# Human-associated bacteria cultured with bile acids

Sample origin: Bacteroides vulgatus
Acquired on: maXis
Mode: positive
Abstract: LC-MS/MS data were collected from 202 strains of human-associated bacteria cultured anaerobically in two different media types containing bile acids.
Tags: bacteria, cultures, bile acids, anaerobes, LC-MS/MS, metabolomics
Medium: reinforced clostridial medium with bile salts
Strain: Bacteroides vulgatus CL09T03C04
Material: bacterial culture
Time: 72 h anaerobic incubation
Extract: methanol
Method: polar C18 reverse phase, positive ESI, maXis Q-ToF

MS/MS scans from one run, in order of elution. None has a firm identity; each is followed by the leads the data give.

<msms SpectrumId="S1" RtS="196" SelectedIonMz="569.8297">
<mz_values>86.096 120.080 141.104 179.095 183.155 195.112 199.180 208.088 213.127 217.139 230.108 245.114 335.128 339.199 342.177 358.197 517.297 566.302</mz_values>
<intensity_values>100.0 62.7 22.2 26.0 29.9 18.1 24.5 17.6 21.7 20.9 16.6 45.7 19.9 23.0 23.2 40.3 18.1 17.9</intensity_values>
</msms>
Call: Small ions: 120.080 C8H10N+, 86.096 C5H12N+. No confident formula. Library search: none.

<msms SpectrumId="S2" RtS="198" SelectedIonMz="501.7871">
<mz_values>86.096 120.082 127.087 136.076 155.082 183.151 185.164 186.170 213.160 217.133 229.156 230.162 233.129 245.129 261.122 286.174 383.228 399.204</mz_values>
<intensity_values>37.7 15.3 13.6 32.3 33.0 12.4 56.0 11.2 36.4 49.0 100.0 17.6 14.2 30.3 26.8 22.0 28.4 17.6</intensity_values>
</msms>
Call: Small ions: 136.076 C8H10NO+, 127.087 C6H11N2O+, 86.096 C5H12N+. No confident formula. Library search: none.

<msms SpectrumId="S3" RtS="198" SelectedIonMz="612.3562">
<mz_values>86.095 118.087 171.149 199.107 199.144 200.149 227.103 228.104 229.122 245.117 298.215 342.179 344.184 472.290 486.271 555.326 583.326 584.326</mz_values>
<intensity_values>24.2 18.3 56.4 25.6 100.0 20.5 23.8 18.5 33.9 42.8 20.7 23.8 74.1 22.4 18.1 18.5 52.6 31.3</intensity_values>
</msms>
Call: Mass differences fit C2H4 to 584.326. Small ions: 118.087 C5H12NO2+. No confident formula. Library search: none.

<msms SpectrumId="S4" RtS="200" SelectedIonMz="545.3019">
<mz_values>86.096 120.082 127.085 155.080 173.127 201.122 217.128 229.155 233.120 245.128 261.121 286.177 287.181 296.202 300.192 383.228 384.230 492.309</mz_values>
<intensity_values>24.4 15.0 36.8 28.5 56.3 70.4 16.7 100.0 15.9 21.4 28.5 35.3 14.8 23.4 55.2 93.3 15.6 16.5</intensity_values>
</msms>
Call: Small ions: 86.096 C5H12N+. No confident formula. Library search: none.

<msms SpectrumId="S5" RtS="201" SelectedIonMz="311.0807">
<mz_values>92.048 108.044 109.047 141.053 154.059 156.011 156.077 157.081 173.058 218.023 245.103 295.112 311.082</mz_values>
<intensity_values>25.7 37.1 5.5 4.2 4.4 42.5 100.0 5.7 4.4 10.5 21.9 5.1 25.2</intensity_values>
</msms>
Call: Fragment formulas: 156.077 C6H10N3O2+, 156.011 C6H6NO2S+. Likely Sulfadimethoxine, COc1cc(NS(=O)(=O)c2ccc(N)cc2)nc(OC)n1 (C12H14N4O4S, [M+H]+).
Possible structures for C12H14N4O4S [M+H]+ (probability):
- Sulfadimethoxine, COc1cc(NS(=O)(=O)c2ccc(N)cc2)nc(OC)n1, p=0.78
- sulphamoprine, COc1cc(OC)nc(NS(=O)(=O)c2ccc(N)cc2)n1, p=0.09
- Sulfadoxine, COc1ncnc(NS(=O)(=O)c2ccc(N)cc2)c1OC, p=0.05
- none of these, p=0.08

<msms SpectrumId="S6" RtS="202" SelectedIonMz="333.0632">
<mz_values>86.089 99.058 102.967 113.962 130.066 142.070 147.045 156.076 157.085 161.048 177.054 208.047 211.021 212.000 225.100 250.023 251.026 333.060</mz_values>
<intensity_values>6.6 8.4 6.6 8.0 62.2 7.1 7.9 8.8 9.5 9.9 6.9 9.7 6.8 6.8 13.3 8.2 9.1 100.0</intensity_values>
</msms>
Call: [M+Na]+ of C12H14N4O4S; best candidate, uncertain: Sulfadimethoxine, COc1cc(NS(=O)(=O)c2ccc(N)cc2)nc(OC)n1. Likely class: Benzene and substituted derivatives. Another ion of the same compound would help confirm this.

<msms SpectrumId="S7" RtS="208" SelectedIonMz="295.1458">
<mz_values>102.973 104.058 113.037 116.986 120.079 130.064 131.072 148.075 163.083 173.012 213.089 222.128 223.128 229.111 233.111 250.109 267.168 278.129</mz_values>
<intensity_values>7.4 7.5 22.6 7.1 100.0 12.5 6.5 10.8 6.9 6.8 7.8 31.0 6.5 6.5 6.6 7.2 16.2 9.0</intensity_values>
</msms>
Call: The ion is C18H19N2O2+. A better scan would help confirm this. Some main peaks are unassigned, so the spectrum may be mixed.

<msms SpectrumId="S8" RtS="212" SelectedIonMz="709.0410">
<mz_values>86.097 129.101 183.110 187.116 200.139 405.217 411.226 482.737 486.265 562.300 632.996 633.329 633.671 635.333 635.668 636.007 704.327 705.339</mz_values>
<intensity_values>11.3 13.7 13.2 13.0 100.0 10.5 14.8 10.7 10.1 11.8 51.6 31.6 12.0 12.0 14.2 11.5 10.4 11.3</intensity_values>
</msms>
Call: Small ions: 86.097 C5H12N+. No confident formula. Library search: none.
